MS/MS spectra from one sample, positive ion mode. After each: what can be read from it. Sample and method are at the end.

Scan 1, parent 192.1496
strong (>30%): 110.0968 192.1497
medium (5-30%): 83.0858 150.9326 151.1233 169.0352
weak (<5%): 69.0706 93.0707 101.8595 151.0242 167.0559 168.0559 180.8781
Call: Ion formula probably C11H18N3+. tR 15.6 min.
Assigned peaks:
69.0706: C5H9+
83.0858: C6H11+
93.0707: C7H9+ (C4H9N3 lost)
110.0968: C7H12N+ (C4H6N2 lost)
151.1233: C9H15N2+ (C2H3N lost)
192.1497: precursor
Candidates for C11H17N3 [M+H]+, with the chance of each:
2-cyclohexyl-4,6-dimethyl-1,3,5-triazine, Cc1nc(C)nc(C2CCCCC2)n1: 14%
not listed: 86%

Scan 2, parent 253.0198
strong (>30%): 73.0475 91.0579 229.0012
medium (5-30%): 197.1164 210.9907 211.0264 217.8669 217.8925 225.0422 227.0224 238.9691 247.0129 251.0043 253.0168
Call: Probably not a sample metabolite as such: iron adduct ion, FeC7H17O4S+. tR 15.6 min.

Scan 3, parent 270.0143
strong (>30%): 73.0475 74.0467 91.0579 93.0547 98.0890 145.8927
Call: Reads as siloxane background ion. tR 15.6 min.

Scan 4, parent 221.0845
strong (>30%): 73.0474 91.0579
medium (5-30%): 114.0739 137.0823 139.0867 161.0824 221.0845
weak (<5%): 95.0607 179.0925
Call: Reads as metal adduct ion. tR 15.7 min.

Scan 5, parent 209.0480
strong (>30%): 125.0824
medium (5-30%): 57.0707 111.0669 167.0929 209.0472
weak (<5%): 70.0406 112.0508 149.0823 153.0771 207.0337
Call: Unassigned. tR 15.7 min.

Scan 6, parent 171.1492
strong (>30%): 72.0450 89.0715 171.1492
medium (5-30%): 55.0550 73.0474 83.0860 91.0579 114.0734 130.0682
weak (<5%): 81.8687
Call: C9H19N2O+; most likely C9H18N2O as [M+H]+. No structure assigned. tR 15.7 min.
Assigned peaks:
55.0550: C4H7+
72.0450: C3H6NO+ (C6H13N lost)
83.0860: C6H11+ (C3H8N2O lost)
89.0715: C3H9N2O+ (C6H10 lost)
171.1492: precursor
Candidates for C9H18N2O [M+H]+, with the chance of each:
3-Cyclohexyl-1,1-dimethylurea, CN(C)C(=O)NC1CCCCC1: 14%
not listed: 86%

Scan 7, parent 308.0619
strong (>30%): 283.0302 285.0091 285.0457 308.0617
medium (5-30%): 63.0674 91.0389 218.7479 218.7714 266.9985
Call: Reads as metal adduct ion. tR 15.7 min.

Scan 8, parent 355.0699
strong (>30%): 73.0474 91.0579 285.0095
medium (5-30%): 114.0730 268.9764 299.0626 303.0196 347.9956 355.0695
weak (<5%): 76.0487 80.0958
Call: Reads as siloxane background ion. tR 15.7 min.

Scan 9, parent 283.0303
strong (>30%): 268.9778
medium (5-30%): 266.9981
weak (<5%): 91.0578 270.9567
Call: Reads as inorganic or metal-containing ion. tR 15.7 min.

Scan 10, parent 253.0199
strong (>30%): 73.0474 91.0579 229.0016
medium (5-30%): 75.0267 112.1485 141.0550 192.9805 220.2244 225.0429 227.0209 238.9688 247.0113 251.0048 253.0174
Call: Probably not a sample metabolite as such: iron adduct ion, FeC7H17O4S+. tR 15.7 min.

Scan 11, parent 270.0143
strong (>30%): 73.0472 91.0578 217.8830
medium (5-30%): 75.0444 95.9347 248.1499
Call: Reads as siloxane background ion. A better scan would help confirm this. tR 15.7 min.

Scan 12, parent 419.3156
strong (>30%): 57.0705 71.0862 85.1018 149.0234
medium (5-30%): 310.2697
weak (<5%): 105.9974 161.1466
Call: C26H43O4+; most likely C26H42O4 as [M+H]+. No structure assigned. Likely class: Benzene and substituted derivatives. tR 15.7 min.
Assigned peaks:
57.0705: C4H9+
71.0862: C5H11+
85.1018: C6H13+
149.0234: C8H5O3+
Candidates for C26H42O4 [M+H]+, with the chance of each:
Diisononyl phthalate, CC(C)CCCCCCOC(=O)c1ccccc1C(=O)OCCCCCCC(C)C: 30%
Bis(3,5,5-trimethylhexyl) phthalate, CC(CCOC(=O)c1ccccc1C(=O)OCCC(C)CC(C)(C)C)CC(C)(C)C: 5%
bis(2,4-dimethylheptyl) benzene-1,2-dicarboxylate, CCCC(C)CC(C)COC(=O)c1ccccc1C(=O)OCC(C)CC(C)CCC: 3%
not listed: 62%

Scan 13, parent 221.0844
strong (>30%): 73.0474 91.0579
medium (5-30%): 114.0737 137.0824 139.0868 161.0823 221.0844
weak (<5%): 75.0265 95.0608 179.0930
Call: Reads as metal adduct ion. tR 15.7 min.

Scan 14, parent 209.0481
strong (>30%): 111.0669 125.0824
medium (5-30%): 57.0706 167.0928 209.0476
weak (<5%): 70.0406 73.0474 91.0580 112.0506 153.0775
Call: Unknown. tR 15.8 min.

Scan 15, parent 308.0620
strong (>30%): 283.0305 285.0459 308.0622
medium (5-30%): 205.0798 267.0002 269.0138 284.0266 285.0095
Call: Reads as metal adduct ion. tR 15.8 min.

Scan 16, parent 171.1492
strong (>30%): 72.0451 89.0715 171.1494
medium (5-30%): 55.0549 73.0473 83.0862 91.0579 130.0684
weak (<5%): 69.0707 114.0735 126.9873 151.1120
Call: C9H19N2O+; most likely C9H18N2O as [M+H]+. No structure assigned. tR 15.8 min.
Assigned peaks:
55.0549: C4H7+
72.0451: C3H6NO+ (C6H13N lost)
83.0862: C6H11+ (C3H8N2O lost)
89.0715: C3H9N2O+ (C6H10 lost)
171.1494: precursor
Candidates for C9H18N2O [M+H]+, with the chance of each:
3-Cyclohexyl-1,1-dimethylurea, CN(C)C(=O)NC1CCCCC1: 14%
not listed: 86%

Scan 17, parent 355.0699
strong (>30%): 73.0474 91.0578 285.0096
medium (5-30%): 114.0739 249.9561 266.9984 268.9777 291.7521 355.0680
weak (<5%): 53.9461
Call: Reads as siloxane background ion. tR 15.8 min.

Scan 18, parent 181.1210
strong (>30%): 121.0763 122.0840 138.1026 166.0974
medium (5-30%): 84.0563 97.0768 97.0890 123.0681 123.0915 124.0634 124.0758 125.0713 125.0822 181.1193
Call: Unknown. tR 15.8 min.

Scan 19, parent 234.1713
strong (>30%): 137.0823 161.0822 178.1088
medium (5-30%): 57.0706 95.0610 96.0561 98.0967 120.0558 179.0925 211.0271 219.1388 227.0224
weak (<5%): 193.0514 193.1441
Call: C12H20N5+; most likely C12H19N5 as [M+H]+. No structure assigned. tR 15.8 min.
Assigned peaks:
57.0706: C4H9+
95.0610: C5H7N2+
96.0561: C4H6N3+
98.0967: C6H12N+
120.0558: C6H6N3+
137.0823: C6H9N4+ (C6H11N lost)
161.0822: C8H9N4+ (C4H11N lost)
178.1088: C8H12N5+ (C4H8 lost)

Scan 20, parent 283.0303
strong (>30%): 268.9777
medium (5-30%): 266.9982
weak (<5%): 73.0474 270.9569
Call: Reads as inorganic or metal-containing ion. tR 15.8 min.

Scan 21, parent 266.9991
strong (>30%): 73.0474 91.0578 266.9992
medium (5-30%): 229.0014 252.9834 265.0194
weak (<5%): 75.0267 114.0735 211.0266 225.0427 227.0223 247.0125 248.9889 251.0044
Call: Reads as metal adduct ion. tR 15.8 min.

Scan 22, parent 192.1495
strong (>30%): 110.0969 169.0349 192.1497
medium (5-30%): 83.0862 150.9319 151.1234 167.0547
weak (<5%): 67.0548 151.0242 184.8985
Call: Ion formula probably C11H18N3+. tR 15.8 min.

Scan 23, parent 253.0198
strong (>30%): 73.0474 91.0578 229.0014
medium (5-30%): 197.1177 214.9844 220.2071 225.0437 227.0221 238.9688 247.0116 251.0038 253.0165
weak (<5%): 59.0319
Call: Probably not a sample metabolite as such: iron adduct ion, FeC7H17O4S+. tR 15.8 min.

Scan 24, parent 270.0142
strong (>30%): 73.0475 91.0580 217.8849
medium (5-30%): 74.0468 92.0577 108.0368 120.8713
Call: Reads as siloxane background ion. A better scan would help confirm this. tR 15.8 min.

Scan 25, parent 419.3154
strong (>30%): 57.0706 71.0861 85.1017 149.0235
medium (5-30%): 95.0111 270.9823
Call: C26H43O4+; most likely C26H42O4 as [M+H]+. No structure assigned. Likely class: Benzene and substituted derivatives. tR 15.8 min.
Assigned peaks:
57.0706: C4H9+
71.0861: C5H11+
85.1017: C6H13+
149.0235: C8H5O3+
Candidates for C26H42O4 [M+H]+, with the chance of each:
Diisononyl phthalate, CC(C)CCCCCCOC(=O)c1ccccc1C(=O)OCCCCCCC(C)C: 30%
Bis(3,5,5-trimethylhexyl) phthalate, CC(CCOC(=O)c1ccccc1C(=O)OCCC(C)CC(C)(C)C)CC(C)(C)C: 5%
bis(2,4-dimethylheptyl) benzene-1,2-dicarboxylate, CCCC(C)CC(C)COC(=O)c1ccccc1C(=O)OCC(C)CC(C)CCC: 3%
not listed: 62%

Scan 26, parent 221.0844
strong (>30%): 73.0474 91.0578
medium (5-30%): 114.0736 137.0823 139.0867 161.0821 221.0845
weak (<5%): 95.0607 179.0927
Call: Reads as metal adduct ion. tR 15.8 min.

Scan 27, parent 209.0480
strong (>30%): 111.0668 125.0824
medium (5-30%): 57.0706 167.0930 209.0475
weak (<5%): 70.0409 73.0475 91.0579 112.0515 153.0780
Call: Unknown. tR 15.9 min.

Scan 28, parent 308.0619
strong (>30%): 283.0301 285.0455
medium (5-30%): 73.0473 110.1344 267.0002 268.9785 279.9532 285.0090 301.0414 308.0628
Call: Reads as metal adduct ion. tR 15.9 min.

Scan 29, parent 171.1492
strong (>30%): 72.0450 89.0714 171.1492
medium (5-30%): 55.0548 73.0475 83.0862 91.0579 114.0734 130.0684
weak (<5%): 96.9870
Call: C9H19N2O+; most likely C9H18N2O as [M+H]+. No structure assigned. tR 15.9 min.
Assigned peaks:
55.0548: C4H7+
72.0450: C3H6NO+ (C6H13N lost)
83.0862: C6H11+ (C3H8N2O lost)
89.0714: C3H9N2O+ (C6H10 lost)
171.1492: precursor
Candidates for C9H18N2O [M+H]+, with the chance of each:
3-Cyclohexyl-1,1-dimethylurea, CN(C)C(=O)NC1CCCCC1: 14%
not listed: 86%

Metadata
MS platform: Q Exactive HF
Method: LC-MS/MS positive mode, Q Exactive HF
Run type: blank
Project: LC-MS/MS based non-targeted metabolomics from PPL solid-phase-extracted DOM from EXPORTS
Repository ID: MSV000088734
